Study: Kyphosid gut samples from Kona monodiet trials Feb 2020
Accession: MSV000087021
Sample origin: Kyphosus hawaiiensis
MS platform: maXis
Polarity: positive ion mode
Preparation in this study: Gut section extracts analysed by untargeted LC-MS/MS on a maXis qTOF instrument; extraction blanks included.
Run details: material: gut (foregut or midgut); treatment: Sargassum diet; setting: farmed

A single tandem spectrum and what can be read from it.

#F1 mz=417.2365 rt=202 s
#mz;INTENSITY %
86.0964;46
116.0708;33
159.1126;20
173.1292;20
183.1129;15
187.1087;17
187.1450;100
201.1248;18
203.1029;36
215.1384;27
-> C18H33N4O7+; most likely C18H32N4O7 as [M+H]+. No structure assigned. This scan alone may not settle the call. Confidence 0.78.
Peaks: m/z 86.0964 C5H12N+ | m/z 116.0708 C5H10NO2+ | m/z 159.1126 C7H15N2O2+ | m/z 173.1292 C8H17N2O2+ | m/z 183.1129 C9H15N2O2+ | m/z 187.1450 C9H19N2O2+ | m/z 203.1029 C8H15N2O4+ | m/z 215.1384 C10H19N2O3+
